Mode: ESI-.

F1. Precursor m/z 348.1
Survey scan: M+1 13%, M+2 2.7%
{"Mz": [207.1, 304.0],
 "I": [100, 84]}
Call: Tentatively Ampicillin, CC1(C)SC2C(NC(=O)C(N)c3ccccc3)C(=O)N2C1C(=O)O or a related isomer (C16H19N3O4S, [M-H]-). A better scan would help confirm this. Estimated probability 0.56. RT 42.6 min. CE 35.
Structure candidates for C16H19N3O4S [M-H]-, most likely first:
- Ampicillin, CC1(C)SC2C(NC(=O)C(N)c3ccccc3)C(=O)N2C1C(=O)O (56%)
- CC1(C)SC2CN(NC(=O)Cc3ccccc3)C(=O)N2C1C(=O)O (3%)
- CC1(C(=O)O)CSC2C(NC(=O)C(N)c3ccccc3)C(=O)N2C1 (3%)
- something else (38%)

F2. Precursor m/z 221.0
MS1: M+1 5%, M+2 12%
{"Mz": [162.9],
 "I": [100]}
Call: Tentative composition C8H5Cl2O3-. What was isolated is the M+2 isotope of that ion. RT 42.6 min. CE 35.

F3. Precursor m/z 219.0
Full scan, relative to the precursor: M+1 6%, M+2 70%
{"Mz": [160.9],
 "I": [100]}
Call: Tentative composition C8H5Cl2O3-. A better scan would help confirm this. RT 42.6 min. CE 35.

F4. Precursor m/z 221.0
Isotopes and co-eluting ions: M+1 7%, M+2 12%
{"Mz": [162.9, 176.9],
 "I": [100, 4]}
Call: Ion formula C8H5Cl2O3-; adduct and structure open. What was isolated is the M+2 isotope of that ion. RT 42.6 min. CE 35.

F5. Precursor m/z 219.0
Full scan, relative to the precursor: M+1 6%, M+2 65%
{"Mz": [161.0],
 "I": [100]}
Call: Tentative composition C8H5Cl2O3-. RT 42.6 min. CE 35.

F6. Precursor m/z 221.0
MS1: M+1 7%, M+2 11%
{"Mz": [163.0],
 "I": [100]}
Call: Ion formula C8H5Cl2O3-; adduct and structure open. What was isolated is the M+2 isotope of that ion. RT 42.6 min. CE 35.

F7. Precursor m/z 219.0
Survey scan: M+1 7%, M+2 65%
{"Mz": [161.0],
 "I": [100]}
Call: Tentative composition C8H5Cl2O3-. A better scan would help confirm this. RT 42.7 min. CE 35.

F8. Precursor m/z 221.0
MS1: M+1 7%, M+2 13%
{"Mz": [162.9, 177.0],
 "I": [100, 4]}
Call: Tentative composition C8H5Cl2O3-. What was isolated is the M+2 isotope of that ion. RT 42.7 min. CE 35.

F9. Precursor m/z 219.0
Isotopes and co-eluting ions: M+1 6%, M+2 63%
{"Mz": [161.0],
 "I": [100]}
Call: Tentative composition C8H5Cl2O3-. A better scan would help confirm this. RT 42.7 min. CE 35.

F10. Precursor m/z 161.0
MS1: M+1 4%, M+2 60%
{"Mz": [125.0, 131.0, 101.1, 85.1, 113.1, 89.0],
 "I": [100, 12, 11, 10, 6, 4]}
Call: Tentative composition C6H3Cl2O-. A better scan would help confirm this. RT 42.7 min. CE 35.

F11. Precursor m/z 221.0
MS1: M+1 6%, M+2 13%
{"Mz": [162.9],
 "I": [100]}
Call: Tentative composition C8H5Cl2O3-. What was isolated is the M+2 isotope of that ion. RT 42.7 min. CE 35.

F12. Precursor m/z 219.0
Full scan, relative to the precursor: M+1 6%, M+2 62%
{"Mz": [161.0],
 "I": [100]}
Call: Ion formula C8H5Cl2O3-; adduct and structure open. A better scan would help confirm this. RT 42.7 min. CE 35.

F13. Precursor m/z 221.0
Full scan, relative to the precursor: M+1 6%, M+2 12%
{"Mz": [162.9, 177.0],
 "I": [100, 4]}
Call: Tentative composition C8H5Cl2O3-. What was isolated is the M+2 isotope of that ion. RT 42.7 min. CE 35.

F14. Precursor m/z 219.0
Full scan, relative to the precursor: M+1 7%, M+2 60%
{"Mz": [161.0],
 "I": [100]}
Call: Tentative composition C8H5Cl2O3-. A better scan would help confirm this. RT 42.8 min. CE 35.

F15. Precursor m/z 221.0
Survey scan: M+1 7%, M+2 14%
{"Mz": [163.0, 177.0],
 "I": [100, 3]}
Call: Ion formula C8H5Cl2O3-; adduct and structure open. What was isolated is the M+2 isotope of that ion. RT 42.8 min. CE 35.

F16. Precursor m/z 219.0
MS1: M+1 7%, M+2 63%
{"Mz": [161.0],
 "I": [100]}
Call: Tentative composition C8H5Cl2O3-. RT 42.8 min. CE 35.

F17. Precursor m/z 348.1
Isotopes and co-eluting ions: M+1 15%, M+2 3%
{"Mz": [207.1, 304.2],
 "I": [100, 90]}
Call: Tentative composition C16H18N3O4S-. A better scan would help confirm this. RT 42.8 min. CE 35.

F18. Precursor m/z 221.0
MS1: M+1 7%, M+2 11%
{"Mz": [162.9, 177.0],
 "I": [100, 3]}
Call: Ion formula C8H5Cl2O3-; adduct and structure open. What was isolated is the M+2 isotope of that ion. RT 42.8 min. CE 35.

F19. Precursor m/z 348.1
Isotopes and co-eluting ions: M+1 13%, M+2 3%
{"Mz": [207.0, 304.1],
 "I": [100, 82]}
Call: Tentatively Ampicillin, CC1(C)SC2C(NC(=O)C(N)c3ccccc3)C(=O)N2C1C(=O)O or a related isomer (C16H19N3O4S, [M-H]-). A better scan would help confirm this. Estimated probability 0.56. RT 42.8 min. CE 35.
Structure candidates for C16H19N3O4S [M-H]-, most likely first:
- Ampicillin, CC1(C)SC2C(NC(=O)C(N)c3ccccc3)C(=O)N2C1C(=O)O (56%)
- CC1(C)SC2CN(NC(=O)Cc3ccccc3)C(=O)N2C1C(=O)O (6%)
- Penicillin T, CC1(C)SC2C(NC(=O)Cc3ccc(N)cc3)C(=O)N2C1C(=O)O (6%)
- cephradine, CC1=C(C(=O)O)N2C(=O)C(NC(=O)C(N)C3=CCC=CC3)C2SC1 (4%)
- something else (28%)

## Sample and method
Listed for the study as a whole: Jatropha curcas, blank sample
Acquired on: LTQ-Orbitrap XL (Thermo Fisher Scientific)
Sample metadata: dev stage: stage 2; isolate: KDRI2022_SE15_JC0002; organism: Jatropha curcas
Study: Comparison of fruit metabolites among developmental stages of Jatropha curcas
